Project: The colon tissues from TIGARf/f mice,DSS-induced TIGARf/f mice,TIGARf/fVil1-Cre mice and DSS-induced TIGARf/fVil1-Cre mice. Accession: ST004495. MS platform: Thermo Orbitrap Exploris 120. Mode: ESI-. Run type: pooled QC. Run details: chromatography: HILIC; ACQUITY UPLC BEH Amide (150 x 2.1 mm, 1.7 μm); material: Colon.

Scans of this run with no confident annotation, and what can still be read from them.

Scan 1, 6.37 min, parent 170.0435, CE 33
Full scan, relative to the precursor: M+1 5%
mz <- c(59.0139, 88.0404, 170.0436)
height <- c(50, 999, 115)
[M-H+HCOONa]- of C4H9NO2, probably 3-aminoisobutanoic acid, CC(CN)C(=O)O. This ion alone may not settle the call.
Assigned peaks: 170.0436 = precursor | 88.0404 = C3H6NO2- (C2H3NaO2 lost) | 59.0139 = C2H3O2- acetate or sugar cross-ring ion

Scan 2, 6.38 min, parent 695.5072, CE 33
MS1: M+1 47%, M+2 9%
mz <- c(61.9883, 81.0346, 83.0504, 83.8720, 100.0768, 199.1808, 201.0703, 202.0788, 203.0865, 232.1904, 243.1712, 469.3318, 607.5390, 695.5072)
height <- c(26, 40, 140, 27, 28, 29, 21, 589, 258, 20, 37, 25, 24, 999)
Low-mass fragments fit 83.0504 C5H7O-, 81.0346 C5H5O-. No confident formula. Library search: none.

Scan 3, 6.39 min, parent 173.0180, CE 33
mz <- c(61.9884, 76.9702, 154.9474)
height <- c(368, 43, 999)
Reads as inorganic or metal-containing ion. The spectrum may be mixed.

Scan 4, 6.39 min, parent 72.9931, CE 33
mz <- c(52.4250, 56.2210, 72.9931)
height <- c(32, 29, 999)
Composition C2HO3-; not identified further. Possibly formed in the source.

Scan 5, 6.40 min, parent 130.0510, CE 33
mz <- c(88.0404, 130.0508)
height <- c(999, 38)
C5H8NO3-; most likely C5H9NO3 as [M-H]-. No structure assigned. Likely class: Carboxylic acids and derivatives. A better scan would help confirm this. The spectrum may be mixed.
Assigned peaks: 130.0508 = precursor | 88.0404 = C3H6NO2- (C2H2O lost)
Chance of each structure for C5H9NO3 [M-H]-: N-acetylalanine, CC(=O)NC(C)C(=O)O 37% | 2-(1-hydroxyethenylamino)propanoic acid, C=C(O)NC(C)C(=O)O 16% | something else 47%

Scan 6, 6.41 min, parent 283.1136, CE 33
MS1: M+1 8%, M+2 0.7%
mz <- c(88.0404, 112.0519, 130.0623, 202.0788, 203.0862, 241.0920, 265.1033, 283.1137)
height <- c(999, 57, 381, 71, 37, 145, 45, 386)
Low-mass fragments fit 112.0519 C4H6N3O-, 88.0404 C3H6NO2-. No confident formula. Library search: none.

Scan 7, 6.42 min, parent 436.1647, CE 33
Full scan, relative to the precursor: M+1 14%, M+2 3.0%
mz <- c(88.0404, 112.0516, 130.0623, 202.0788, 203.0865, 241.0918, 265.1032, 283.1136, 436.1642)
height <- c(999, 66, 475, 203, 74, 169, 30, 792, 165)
Low-mass fragments fit 112.0516 C4H6N3O-, 88.0404 C3H6NO2-. No confident formula. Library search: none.

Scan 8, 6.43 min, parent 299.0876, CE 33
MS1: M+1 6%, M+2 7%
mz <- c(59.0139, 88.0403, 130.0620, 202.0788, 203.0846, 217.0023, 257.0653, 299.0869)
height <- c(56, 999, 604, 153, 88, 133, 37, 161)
Low-mass fragments fit 88.0403 C3H6NO2-, 59.0139 C2H3O2-. No confident formula. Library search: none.

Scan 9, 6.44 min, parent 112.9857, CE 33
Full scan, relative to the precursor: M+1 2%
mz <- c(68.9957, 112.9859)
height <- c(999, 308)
Tentatively Trifluoroacetic acid, O=C(O)C(F)(F)F (C2HF3O2, [M-H]-). Likely class: Carboxylic acids and derivatives.
Assigned peaks: 112.9859 = precursor | 68.9957 = CF3- (CO2 lost)
Chance of each structure for C2HF3O2 [M-H]-: Trifluoroacetic acid, O=C(O)C(F)(F)F 57% | something else 43%

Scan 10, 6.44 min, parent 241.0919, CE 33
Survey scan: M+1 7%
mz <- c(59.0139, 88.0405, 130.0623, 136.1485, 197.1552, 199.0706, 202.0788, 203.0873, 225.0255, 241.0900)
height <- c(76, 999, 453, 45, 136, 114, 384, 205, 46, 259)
Low-mass fragments fit 88.0405 C3H6NO2-, 59.0139 C2H3O2-. No confident formula. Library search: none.

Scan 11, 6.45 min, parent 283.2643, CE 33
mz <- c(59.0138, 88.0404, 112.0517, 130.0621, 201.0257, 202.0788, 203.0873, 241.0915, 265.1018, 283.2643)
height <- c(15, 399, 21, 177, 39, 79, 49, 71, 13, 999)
Composition C18H35O2-; not identified further. The spectrum may be mixed.

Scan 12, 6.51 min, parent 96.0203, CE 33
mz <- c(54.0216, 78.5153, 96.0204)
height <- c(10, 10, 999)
Tentative composition C3H2N3O-. A better scan would help confirm this.

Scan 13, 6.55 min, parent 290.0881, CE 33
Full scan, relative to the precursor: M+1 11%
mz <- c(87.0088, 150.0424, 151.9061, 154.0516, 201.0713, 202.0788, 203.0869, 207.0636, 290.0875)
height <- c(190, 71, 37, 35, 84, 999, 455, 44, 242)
Precursor loses C8H13NO5 to 87.0088. Low-mass fragments fit 87.0088 C3H3O3-. No confident formula. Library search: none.

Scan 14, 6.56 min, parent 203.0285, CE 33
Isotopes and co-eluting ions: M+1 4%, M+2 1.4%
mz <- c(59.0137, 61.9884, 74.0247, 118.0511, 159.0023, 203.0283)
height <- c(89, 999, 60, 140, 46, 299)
Low-mass fragments fit 74.0247 C2H4NO2-. No confident formula. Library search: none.

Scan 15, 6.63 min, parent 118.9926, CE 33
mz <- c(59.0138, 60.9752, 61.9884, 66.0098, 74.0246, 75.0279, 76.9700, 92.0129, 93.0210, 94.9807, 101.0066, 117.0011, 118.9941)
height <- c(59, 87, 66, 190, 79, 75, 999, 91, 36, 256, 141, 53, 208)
Low-mass fragments fit 59.0138 C2H3O2-. No confident formula. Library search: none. The spectrum may be mixed.

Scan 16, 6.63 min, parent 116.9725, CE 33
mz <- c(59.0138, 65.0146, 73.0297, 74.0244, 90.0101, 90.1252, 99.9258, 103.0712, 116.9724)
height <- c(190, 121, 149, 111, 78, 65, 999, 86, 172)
No confident formula. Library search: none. The spectrum may be mixed.

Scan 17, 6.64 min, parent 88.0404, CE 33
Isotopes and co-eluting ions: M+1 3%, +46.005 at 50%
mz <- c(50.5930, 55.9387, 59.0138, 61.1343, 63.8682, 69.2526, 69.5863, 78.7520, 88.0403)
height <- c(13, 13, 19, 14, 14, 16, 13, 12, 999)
Tentative composition C3H6NO2-. Possibly formed in the source.

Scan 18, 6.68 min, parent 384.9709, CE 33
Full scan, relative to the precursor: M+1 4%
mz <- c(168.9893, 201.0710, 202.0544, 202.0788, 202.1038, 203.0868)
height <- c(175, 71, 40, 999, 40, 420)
Formula candidates: C16H11Cl2O5S- (score 0.24, explains 61%). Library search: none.

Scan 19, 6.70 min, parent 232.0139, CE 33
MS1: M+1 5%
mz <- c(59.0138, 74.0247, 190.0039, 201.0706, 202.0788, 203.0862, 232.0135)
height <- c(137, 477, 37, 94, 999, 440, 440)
Low-mass fragments fit 74.0247 C2H4NO2-, 59.0138 C2H3O2-. Commonly read as 74.0247 (glycinate), though other structures fit. No confident formula. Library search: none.

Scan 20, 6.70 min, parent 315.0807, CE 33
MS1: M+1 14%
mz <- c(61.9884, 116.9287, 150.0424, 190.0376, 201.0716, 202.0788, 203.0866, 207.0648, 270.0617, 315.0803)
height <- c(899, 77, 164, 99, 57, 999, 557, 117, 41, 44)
Formula candidates: C16H15N2O3S- (score 0.13, explains 21%). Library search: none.

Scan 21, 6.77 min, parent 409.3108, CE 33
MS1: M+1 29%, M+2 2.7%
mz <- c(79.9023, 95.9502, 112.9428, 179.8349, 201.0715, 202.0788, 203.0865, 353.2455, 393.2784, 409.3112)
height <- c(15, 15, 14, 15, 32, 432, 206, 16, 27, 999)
C28H41O2-; most likely C28H42O2 as [M-H]-. No structure assigned.

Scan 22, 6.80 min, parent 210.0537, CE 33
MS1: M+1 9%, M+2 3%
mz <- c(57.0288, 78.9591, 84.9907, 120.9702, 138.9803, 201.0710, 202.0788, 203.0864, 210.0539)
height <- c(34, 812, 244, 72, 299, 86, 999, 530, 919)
Composition C6H13NO5P-; not identified further. This ion alone may not settle the call.

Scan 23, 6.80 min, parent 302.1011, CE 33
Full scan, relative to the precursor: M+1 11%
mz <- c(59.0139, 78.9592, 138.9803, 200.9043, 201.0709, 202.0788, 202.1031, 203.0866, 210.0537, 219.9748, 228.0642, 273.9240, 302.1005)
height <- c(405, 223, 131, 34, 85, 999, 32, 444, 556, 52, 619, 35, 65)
C9H21NO8P-; most likely C7H18NO6P as [M+CH3COO]-. No structure assigned. This ion alone may not settle the call.
Assigned peaks: 302.1005 = precursor | 228.0642 = C6H15NO6P- (C3H6O2 lost) | 210.0537 = C6H13NO5P- (C3H8O3 lost) | 138.9803 = C2H4O5P- | 78.9592 = O3P- | 59.0139 = C2H3O2-

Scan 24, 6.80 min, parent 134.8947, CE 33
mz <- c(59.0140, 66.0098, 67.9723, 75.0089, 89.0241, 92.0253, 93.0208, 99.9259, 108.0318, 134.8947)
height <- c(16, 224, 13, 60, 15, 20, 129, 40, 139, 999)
No confident formula. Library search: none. The spectrum may be mixed.

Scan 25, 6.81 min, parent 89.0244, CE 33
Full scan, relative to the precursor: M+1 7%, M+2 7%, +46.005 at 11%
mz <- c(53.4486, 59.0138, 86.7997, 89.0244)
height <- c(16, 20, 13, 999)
Composition C3H5O3-; not identified further. A better scan would help confirm this.

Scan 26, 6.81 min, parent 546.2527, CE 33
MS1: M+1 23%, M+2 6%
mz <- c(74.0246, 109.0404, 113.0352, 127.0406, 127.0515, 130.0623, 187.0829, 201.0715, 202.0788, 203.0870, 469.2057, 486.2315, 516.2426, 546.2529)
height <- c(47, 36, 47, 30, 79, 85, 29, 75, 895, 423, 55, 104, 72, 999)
Precursor loses C2H4O2 to 486.2315. Low-mass fragments fit 127.0515 C5H7N2O2-, 113.0352 C4H5N2O2-, 74.0246 C2H4NO2-. No confident formula. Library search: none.

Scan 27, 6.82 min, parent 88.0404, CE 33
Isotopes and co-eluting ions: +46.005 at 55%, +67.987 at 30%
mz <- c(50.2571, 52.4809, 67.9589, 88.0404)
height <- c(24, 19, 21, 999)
Tentative composition C3H6NO2-. Possibly formed in the source.

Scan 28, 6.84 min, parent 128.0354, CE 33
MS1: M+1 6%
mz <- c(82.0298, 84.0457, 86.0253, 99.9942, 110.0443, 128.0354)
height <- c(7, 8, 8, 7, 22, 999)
Composition C5H6NO3-; not identified further.

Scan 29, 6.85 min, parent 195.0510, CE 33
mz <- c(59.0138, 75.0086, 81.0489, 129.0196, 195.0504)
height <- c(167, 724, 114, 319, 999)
Likely Gluconic acid, O=C(O)C(O)C(O)C(O)C(O)CO or a close isomer (C6H12O7, [M-H]-). Likely class: Organooxygen compounds.
Assigned peaks: 195.0504 = precursor | 129.0196 = C5H5O4- (CH6O3 lost) | 75.0086 = C2H3O3- | 59.0138 = C2H3O2-
Chance of each structure for C6H12O7 [M-H]-: Gluconic acid, O=C(O)C(O)C(O)C(O)C(O)CO 48% | 6-(hydroxymethyl)oxane-2,3,4,5,5-pentol, OCC1OC(O)C(O)C(O)C1(O)O 6% | something else 46%
